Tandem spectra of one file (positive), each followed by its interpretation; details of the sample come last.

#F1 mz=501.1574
105.0310,49 (C5H6NaO+)
149.0594,137
219.0541,59
261.0616,81
275.0543,51
283.1519,161
317.0833,64 (C11H18NaO9+)
501.1554,999 (C20H30NaO13+ precursor)
Ion formula probably C20H30NaO13+. Observed at 143 s.

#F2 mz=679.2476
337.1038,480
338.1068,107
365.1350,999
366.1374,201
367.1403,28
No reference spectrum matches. Ranked ion formulas (unconfirmed): C29H43O18+, score 0.24. Observed at 144 s.

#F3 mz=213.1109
77.0396,129 (C6H5+)
78.0475,47
91.0552,112 (C7H7+)
95.0476,227 (C6H7O+)
99.0432,106 (C5H7O2+)
105.0333,999 (C7H5O+)
105.0702,59 (C8H9+)
106.0362,54
107.0483,101 (C7H7O+)
107.0847,84 (C8H11+)
122.0372,48
123.0442,82 (C7H7O2+)
135.0795,50 (C9H11O+)
149.0598,333 (C9H9O2+)
150.0643,106
154.0607,46
167.0691,308 (C9H11O3+)
Ion C11H17O4+, likely [M+H]+ of C11H16O4; structure open. Observed at 150 s.
Ranked candidates for C11H16O4 [M+H]+: 4-(3-hydroxypropyl)-2,6-dimethoxyphenol, COc1cc(CCCO)cc(OC)c1O: 11%; 2-[2-hydroxyethoxy(phenyl)methoxy]ethanol, OCCOC(OCCO)c1ccccc1: 4%; other: 85%

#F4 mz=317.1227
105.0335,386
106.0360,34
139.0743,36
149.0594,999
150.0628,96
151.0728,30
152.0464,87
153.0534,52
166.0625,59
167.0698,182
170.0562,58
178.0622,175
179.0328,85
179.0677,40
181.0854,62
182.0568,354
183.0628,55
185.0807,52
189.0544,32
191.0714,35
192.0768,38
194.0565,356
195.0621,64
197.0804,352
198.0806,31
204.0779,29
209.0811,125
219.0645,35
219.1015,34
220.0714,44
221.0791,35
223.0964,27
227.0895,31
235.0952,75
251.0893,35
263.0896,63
Tentatively Diethylene glycol dibenzoate, O=C(OCCOCCOC(=O)c1ccccc1)c1ccccc1 (C18H18O5, [M+H]+). What was isolated is the M+2 isotope of that ion. Observed at 151 s.

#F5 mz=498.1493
85.0282,22
87.0440,31
97.0300,37
115.0395,47 (C5H7O3+)
125.0586,33
133.0489,37
153.0544,187 (C8H9O3+)
154.0599,76
158.9951,22
167.0697,38
170.0570,74
185.0801,999
186.0836,72
194.0577,55
197.0806,76
209.0798,114
211.0539,27
219.0171,22
227.0918,88
251.0936,20
251.1245,40
259.0686,29
263.0900,42
268.0711,44
281.1031,39
313.0591,33
317.0829,28
403.0897,55
Ion formula probably C19H29N3NaO9S+. Another ion of the same compound would help confirm this. Observed at 152 s.

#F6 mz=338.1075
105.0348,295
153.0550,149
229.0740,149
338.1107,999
Tentatively Diethylene glycol dibenzoate, O=C(OCCOCCOC(=O)c1ccccc1)c1ccccc1 (C18H18O5, [M+Na]+). What was isolated is the M+1 isotope of that ion. Observed at 154 s.

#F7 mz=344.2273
87.0424,28
89.0598,999 (C4H9O2+ from *CCOCCO)
90.0578,24
105.0331,788 (C7H5O+)
106.0359,114
107.0689,62 (C4H11O3+ from *OCCOCCO)
123.0428,27
131.0860,21
133.0855,740 (C6H13O3+ from *CCOCCOCCO)
134.0885,44
141.0936,22
153.0527,23
163.0746,721 (C10H11O2+)
164.0779,144
177.1125,177 (C8H17O4+ from *CCOCCOCCOCCO)
178.1135,30
185.0822,26
195.1254,21
201.0416,28
221.1341,21
239.1488,25
243.0518,28
283.1739,37
327.1999,115 (C14H31O8+)
328.2060,34
[M+NH4]+ of C14H30O8, probably heptaethylene glycol, OCCOCCOCCOCCOCCOCCOCCO. Class: Organooxygen compounds. Observed at 158 s.
Ranked candidates for C14H30O8 [M+NH4]+: heptaethylene glycol, OCCOCCOCCOCCOCCOCCOCCO: 88%; other: 12%

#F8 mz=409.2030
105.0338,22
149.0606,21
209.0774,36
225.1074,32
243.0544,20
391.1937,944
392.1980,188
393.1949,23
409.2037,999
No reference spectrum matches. Ranked ion formulas (unconfirmed): C23H26FN4O2+, score 0.81. If right, neutral C23H25FN4O2, [M+H]+. Precursor loses H2O to 391.1937. Observed at 161 s.

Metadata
Sample origin: Homo sapiens
Acquired on: maXis
Preparation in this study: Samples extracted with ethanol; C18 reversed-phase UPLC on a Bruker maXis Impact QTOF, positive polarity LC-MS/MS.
Method: C18 RP-UPLC maXis Impact positive mode
Clinical group: healthy late preterm infant
Material: oral cavity swab
